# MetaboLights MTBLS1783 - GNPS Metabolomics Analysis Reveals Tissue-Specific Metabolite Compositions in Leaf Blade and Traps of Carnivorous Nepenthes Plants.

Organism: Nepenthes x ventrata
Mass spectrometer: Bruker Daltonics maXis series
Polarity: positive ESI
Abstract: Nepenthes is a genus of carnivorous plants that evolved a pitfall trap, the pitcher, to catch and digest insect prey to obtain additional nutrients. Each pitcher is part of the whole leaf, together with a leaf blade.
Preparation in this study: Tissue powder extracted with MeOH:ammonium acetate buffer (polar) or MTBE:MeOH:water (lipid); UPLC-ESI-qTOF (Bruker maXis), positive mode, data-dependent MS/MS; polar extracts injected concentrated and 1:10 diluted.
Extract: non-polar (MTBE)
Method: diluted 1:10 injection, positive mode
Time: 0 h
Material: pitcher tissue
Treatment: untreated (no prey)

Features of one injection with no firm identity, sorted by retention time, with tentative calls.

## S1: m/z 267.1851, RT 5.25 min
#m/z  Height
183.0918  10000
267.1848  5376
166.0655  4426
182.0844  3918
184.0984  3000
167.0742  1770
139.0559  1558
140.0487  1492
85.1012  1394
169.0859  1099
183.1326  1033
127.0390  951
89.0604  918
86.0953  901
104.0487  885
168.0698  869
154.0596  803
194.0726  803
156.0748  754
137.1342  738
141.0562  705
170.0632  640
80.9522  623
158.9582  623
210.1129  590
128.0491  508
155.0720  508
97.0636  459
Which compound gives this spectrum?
C18H23N2+; most likely C18H22N2 as [M+H]+. No structure assigned.
Annotated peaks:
m/z 267.1848 C18H23N2+ precursor
m/z 184.0984 C12H12N2+•
m/z 183.0918 C12H11N2+ (loss of C6H12)
m/z 182.0844 C12H10N2+•
m/z 166.0655 C12H8N+
m/z 140.0487 C10H6N+
m/z 128.0491 C9H6N+
m/z 104.0487 C7H6N+
m/z 86.0953 C5H12N+
m/z 85.1012 C6H13+

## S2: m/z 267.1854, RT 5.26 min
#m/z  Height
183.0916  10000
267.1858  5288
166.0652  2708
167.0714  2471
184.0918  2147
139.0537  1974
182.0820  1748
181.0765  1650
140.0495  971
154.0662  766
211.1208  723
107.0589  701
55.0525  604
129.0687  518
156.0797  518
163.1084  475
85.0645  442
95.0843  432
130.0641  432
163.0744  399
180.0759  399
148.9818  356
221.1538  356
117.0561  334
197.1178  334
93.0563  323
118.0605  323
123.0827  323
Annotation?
C18H23N2+; most likely C18H22N2 as [M+H]+. No structure assigned.
Candidates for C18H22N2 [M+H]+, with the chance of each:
CC(C)CC(C)N=C1C=CC(=Nc2ccccc2)C=C1 0.34
1-N-hexyl-4-N-phenylcyclohexa-2,5-diene-1,4-diimine, CCCCCCN=C1C=CC(=Nc2ccccc2)C=C1 0.05
CCC(C)C(C)N=C1C=CC(=Nc2ccccc2)C=C1 0.04
4-N-hexan-2-yl-1-N-phenylcyclohexa-2,5-diene-1,4-diimine, CCCCC(C)N=C1C=CC(=Nc2ccccc2)C=C1 0.03
something else 0.54
Annotated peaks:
m/z 267.1858 C18H23N2+ precursor
m/z 183.0916 C12H11N2+ (loss of C6H12)
m/z 181.0765 C12H9N2+ (loss of C6H14)
m/z 167.0714 C12H9N+•
m/z 166.0652 C12H8N+
m/z 156.0797 C11H10N+
m/z 140.0495 C10H6N+
m/z 139.0537 C11H7+
m/z 130.0641 C9H8N+
m/z 129.0687 C10H9+
m/z 95.0843 C7H11+

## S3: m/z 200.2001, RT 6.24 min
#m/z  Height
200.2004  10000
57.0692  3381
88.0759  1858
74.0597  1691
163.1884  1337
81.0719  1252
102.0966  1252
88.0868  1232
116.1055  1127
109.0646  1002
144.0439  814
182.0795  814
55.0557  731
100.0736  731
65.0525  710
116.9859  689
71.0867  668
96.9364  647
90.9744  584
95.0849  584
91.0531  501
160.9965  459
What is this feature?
C12H26NO+; most likely C12H25NO as [M+H]+. No structure assigned.

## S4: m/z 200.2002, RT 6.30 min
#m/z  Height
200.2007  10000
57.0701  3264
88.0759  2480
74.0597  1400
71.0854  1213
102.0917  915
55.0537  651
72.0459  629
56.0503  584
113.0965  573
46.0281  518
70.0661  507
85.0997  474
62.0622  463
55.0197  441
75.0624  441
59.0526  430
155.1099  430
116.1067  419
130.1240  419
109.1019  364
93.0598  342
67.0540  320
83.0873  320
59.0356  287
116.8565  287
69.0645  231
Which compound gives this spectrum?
[M+H]+ of C12H25NO; probably Dodecanamide, CCCCCCCCCCCC(N)=O or a near isomer.
Candidates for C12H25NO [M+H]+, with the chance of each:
Dodecanamide, CCCCCCCCCCCC(N)=O 0.71
something else 0.29
Annotated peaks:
m/z 200.2007 C12H26NO+ precursor
m/z 116.1067 C6H14NO+ (loss of C6H12)
m/z 113.0965 C7H13O+ (loss of C5H13N)
m/z 102.0917 C5H12NO+ (loss of C7H14)
m/z 88.0759 C4H10NO+
m/z 74.0597 C3H8NO+
m/z 71.0854 C5H11+
m/z 67.0540 C5H7+
m/z 57.0701 C4H9+
m/z 56.0503 C3H6N+
m/z 55.0537 C4H7+
m/z 46.0281 CH4NO+

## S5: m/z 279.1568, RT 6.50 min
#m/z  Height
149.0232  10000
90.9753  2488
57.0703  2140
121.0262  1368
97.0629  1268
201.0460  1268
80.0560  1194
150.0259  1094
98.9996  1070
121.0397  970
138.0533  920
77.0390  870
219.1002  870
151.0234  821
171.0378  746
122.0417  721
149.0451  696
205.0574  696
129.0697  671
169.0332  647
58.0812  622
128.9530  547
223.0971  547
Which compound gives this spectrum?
[M+H]+ of C16H22O4; a weak lead is Diisobutyl phthalate, CC(C)COC(=O)c1ccccc1C(=O)OCC(C)C or something close to it. Class: Benzene and substituted derivatives.
Candidates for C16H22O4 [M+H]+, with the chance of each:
Dibutyl phthalate, CCCCOC(=O)c1ccccc1C(=O)OCCCC 0.19
Diisobutyl phthalate, CC(C)COC(=O)c1ccccc1C(=O)OCC(C)C 0.06
Butyl isobutyl phthalate, CCCCOC(=O)c1ccccc1C(=O)OCC(C)C 0.03
something else 0.72
Annotated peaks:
m/z 223.0971 C12H15O4+ (loss of C4H8)
m/z 219.1002 C13H15O3+ (loss of C3H8O)
m/z 149.0232 C8H5O3+
m/z 129.0697 C10H9+
m/z 77.0390 C6H5+
m/z 57.0703 C4H9+

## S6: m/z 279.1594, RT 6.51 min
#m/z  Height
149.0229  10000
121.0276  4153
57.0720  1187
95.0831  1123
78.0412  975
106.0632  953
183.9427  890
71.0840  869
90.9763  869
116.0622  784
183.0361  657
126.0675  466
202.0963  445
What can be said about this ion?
C16H23O4+; most likely C16H22O4 as [M+H]+. No structure assigned.
Candidates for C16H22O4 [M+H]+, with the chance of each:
Octyl hydrogen phthalate, CCCCCCCCOC(=O)c1ccccc1C(=O)O 0.23
Diisobutyl phthalate, CC(C)COC(=O)c1ccccc1C(=O)OCC(C)C 0.10
Dibutyl phthalate, CCCCOC(=O)c1ccccc1C(=O)OCCCC 0.08
something else 0.59
Annotated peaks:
m/z 149.0229 C8H5O3+
m/z 121.0276 C7H5O2+

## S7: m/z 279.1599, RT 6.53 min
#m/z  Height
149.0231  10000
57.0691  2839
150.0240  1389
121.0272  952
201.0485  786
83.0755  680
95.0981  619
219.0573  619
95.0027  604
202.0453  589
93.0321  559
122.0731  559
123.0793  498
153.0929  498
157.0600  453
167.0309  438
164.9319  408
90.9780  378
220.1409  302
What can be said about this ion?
C16H23O4+; most likely C16H22O4 as [M+H]+. No structure assigned. This scan alone may not settle the call.
Candidates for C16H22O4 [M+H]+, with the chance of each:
Diisobutyl phthalate, CC(C)COC(=O)c1ccccc1C(=O)OCC(C)C 0.17
Dibutyl phthalate, CCCCOC(=O)c1ccccc1C(=O)OCCCC 0.03
MEHP, CCCCC(CC)COC(=O)c1ccccc1C(=O)O 0.03
something else 0.77
Annotated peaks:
m/z 149.0231 C8H5O3+
m/z 123.0793 C8H11O+
m/z 121.0272 C7H5O2+
m/z 57.0691 C4H9+

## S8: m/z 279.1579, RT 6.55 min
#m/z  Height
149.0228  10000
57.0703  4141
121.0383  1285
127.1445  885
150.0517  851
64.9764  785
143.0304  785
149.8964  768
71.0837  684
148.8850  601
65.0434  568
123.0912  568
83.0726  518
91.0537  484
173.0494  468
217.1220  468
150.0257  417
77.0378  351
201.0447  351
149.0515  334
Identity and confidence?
C16H23O4+; most likely C16H22O4 as [M+H]+. No structure assigned. This scan alone may not settle the call.
Candidates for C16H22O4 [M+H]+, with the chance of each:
Diisobutyl phthalate, CC(C)COC(=O)c1ccccc1C(=O)OCC(C)C 0.17
Dibutyl phthalate, CCCCOC(=O)c1ccccc1C(=O)OCCCC 0.03
MEHP, CCCCC(CC)COC(=O)c1ccccc1C(=O)O 0.03
something else 0.77
Annotated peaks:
m/z 217.1220 C14H17O2+ (loss of C2H6O2)
m/z 149.0228 C8H5O3+
m/z 91.0537 C7H7+
m/z 57.0703 C4H9+

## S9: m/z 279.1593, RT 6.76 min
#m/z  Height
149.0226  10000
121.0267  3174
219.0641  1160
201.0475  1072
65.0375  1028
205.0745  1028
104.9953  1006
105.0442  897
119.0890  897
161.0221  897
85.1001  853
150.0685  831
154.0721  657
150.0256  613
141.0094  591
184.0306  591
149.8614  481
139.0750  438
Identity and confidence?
C16H23O4+; most likely C16H22O4 as [M+H]+. No structure assigned.
Candidates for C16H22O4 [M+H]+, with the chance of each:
Butyl isobutyl phthalate, CCCCOC(=O)c1ccccc1C(=O)OCC(C)C 0.12
Dibutyl phthalate, CCCCOC(=O)c1ccccc1C(=O)OCCCC 0.08
Octyl hydrogen phthalate, CCCCCCCCOC(=O)c1ccccc1C(=O)O 0.07
Diisobutyl phthalate, CC(C)COC(=O)c1ccccc1C(=O)OCC(C)C 0.05
something else 0.68
Annotated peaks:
m/z 149.0226 C8H5O3+
m/z 139.0750 C8H11O2+
m/z 85.1001 C6H13+
m/z 65.0375 C5H5+

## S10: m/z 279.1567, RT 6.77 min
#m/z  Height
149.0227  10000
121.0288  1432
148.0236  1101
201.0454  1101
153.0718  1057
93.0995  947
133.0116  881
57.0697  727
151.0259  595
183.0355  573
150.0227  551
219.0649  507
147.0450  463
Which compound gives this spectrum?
Tentative composition C16H23O4+.
Candidates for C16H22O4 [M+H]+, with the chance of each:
Dibutyl phthalate, CCCCOC(=O)c1ccccc1C(=O)OCCCC 0.37
Diisobutyl phthalate, CC(C)COC(=O)c1ccccc1C(=O)OCC(C)C 0.06
something else 0.57
Annotated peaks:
m/z 149.0227 C8H5O3+
m/z 121.0288 C7H5O2+
m/z 57.0697 C4H9+

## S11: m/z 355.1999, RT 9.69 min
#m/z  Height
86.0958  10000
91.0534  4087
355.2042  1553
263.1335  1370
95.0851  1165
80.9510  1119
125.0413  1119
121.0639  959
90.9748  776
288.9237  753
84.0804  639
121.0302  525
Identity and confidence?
Composition C21H27N2O3+; not identified further. This scan alone may not settle the call.
Annotated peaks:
m/z 355.2042 C21H27N2O3+ precursor
m/z 121.0639 C8H9O+
m/z 95.0851 C7H11+
m/z 91.0534 C7H7+
m/z 86.0958 C5H12N+
m/z 84.0804 C5H10N+

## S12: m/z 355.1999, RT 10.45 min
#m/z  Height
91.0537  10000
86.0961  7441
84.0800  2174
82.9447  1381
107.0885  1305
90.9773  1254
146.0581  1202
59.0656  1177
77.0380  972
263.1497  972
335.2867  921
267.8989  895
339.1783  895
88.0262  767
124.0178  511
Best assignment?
Tentative composition C21H27N2O3+. This scan alone may not settle the call.
Annotated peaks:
m/z 91.0537 C7H7+
m/z 86.0961 C5H12N+
m/z 84.0800 C5H10N+
m/z 77.0380 C6H5+

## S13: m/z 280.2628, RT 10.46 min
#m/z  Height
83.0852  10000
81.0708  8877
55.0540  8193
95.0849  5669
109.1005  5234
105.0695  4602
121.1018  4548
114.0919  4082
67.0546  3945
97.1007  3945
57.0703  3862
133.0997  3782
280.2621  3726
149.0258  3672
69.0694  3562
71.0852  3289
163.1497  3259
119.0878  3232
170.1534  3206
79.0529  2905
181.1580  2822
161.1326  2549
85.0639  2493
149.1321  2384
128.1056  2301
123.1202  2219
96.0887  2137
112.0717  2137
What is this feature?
A weak lead: FA 18:2 amide, C18H33NO, [M+H]+.
Annotated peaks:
m/z 280.2621 C18H34NO+ precursor
m/z 181.1580 C12H21O+ (loss of C6H13N)
m/z 170.1534 C10H20NO+
m/z 149.1321 C11H17+
m/z 128.1056 C7H14NO+
m/z 121.1018 C9H13+
m/z 114.0919 C6H12NO+
m/z 109.1005 C8H13+
m/z 105.0695 C8H9+
m/z 97.1007 C7H13+
m/z 95.0849 C7H11+
m/z 85.0639 C5H9O+
m/z 83.0852 C6H11+
m/z 71.0852 C5H11+
m/z 69.0694 C5H9+
m/z 67.0546 C5H7+
m/z 57.0703 C4H9+
m/z 55.0540 C4H7+

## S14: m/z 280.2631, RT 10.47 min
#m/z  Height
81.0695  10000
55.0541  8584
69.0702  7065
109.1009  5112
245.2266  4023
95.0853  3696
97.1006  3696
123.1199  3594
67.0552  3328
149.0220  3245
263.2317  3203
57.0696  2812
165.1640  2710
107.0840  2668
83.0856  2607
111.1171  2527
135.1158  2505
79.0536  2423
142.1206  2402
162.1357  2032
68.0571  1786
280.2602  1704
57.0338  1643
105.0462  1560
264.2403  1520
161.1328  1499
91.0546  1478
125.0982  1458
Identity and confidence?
A weak lead: FA 18:2 amide, C18H33NO, [M+H]+.
Annotated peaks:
m/z 280.2602 C18H34NO+ precursor
m/z 245.2266 C18H29+ (loss of H2O + NH3)
m/z 165.1640 C12H21+
m/z 135.1158 C10H15+
m/z 111.1171 C8H15+
m/z 109.1009 C8H13+
m/z 97.1006 C7H13+
m/z 95.0853 C7H11+
m/z 91.0546 C7H7+
m/z 83.0856 C6H11+
m/z 81.0695 C6H9+
m/z 79.0536 C6H7+
m/z 69.0702 C5H9+
m/z 57.0696 C4H9+
m/z 57.0338 C3H5O+
m/z 55.0541 C4H7+

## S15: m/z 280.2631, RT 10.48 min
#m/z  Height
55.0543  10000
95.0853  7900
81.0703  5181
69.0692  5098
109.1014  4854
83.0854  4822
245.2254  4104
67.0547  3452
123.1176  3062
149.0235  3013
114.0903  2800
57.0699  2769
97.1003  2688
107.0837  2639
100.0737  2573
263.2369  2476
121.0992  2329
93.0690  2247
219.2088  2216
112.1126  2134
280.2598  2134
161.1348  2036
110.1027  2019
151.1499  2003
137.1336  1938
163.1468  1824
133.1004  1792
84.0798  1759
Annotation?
A weak lead: FA 18:2 amide, C18H33NO, [M+H]+.
Annotated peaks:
m/z 280.2598 C18H34NO+ precursor
m/z 263.2369 C18H31O+ (loss of NH3)
m/z 245.2254 C18H29+ (loss of H2O + NH3)
m/z 219.2088 C16H27+ (loss of C2H7NO)
m/z 163.1468 C12H19+
m/z 133.1004 C10H13+
m/z 114.0903 C6H12NO+
m/z 112.1126 C7H14N+
m/z 109.1014 C8H13+
m/z 97.1003 C7H13+
m/z 95.0853 C7H11+
m/z 93.0690 C7H9+
m/z 84.0798 C5H10N+
m/z 83.0854 C6H11+
m/z 81.0703 C6H9+
m/z 69.0692 C5H9+
m/z 67.0547 C5H7+
m/z 57.0699 C4H9+
m/z 55.0543 C4H7+

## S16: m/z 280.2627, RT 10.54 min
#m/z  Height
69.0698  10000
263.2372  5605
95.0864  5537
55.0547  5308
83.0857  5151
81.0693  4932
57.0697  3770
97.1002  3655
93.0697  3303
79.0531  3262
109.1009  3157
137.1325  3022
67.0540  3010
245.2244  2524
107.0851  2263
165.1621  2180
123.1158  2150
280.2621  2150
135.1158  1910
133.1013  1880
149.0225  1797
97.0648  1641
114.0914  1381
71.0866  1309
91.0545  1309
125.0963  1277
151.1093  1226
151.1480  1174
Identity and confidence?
A weak lead: FA 18:2 amide, C18H33NO, [M+H]+.
Annotated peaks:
m/z 280.2621 C18H34NO+ precursor
m/z 263.2372 C18H31O+ (loss of NH3)
m/z 245.2244 C18H29+ (loss of H2O + NH3)
m/z 151.1480 C11H19+
m/z 137.1325 C10H17+
m/z 135.1158 C10H15+
m/z 133.1013 C10H13+
m/z 125.0963 C8H13O+
m/z 123.1158 C9H15+
m/z 114.0914 C6H12NO+
m/z 109.1009 C8H13+
m/z 107.0851 C8H11+
m/z 97.1002 C7H13+
m/z 97.0648 C6H9O+
m/z 93.0697 C7H9+
m/z 91.0545 C7H7+
m/z 83.0857 C6H11+
m/z 81.0693 C6H9+
m/z 79.0531 C6H7+
m/z 69.0698 C5H9+
m/z 67.0540 C5H7+
m/z 57.0697 C4H9+
m/z 55.0547 C4H7+

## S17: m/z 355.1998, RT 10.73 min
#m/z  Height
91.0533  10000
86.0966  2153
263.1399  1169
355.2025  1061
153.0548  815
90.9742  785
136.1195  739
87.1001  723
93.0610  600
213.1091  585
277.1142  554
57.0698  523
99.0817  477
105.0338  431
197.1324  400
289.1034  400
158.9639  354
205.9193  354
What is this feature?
Tentative composition C21H27N2O3+.
Annotated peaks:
m/z 355.2025 C21H27N2O3+ precursor
m/z 263.1399 C14H19N2O3+ (loss of C7H8)
m/z 197.1324 C15H17+
m/z 153.0548 C8H9O3+
m/z 105.0338 C7H5O+
m/z 91.0533 C7H7+
m/z 86.0966 C5H12N+
m/z 57.0698 C4H9+

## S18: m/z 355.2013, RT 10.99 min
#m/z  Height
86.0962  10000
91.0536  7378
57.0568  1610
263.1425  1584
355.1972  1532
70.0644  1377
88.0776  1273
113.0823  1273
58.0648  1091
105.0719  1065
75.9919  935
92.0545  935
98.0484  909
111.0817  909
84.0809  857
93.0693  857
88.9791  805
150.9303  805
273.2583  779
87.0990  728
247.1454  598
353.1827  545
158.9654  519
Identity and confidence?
Composition C21H27N2O3+; not identified further. This scan alone may not settle the call.
Annotated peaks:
m/z 355.1972 C21H27N2O3+ precursor
m/z 263.1425 C19H19O+ (loss of C2H8N2O2)
m/z 93.0693 C7H9+
m/z 91.0536 C7H7+
m/z 86.0962 C5H12N+
m/z 84.0809 C5H10N+
m/z 70.0644 C4H8N+
m/z 58.0648 C3H8N+

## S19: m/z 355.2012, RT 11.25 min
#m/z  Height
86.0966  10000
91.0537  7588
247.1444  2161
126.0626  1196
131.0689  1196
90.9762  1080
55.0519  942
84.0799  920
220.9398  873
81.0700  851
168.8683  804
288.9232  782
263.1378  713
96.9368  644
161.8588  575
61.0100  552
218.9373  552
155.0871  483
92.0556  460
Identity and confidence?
Tentative composition C21H27N2O3+. This scan alone may not settle the call.
Annotated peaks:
m/z 263.1378 C14H19N2O3+ (loss of C7H8)
m/z 247.1444 C14H19N2O2+
m/z 131.0689 C6H11O3+
m/z 91.0537 C7H7+
m/z 86.0966 C5H12N+
m/z 84.0799 C5H10N+
m/z 81.0700 C6H9+
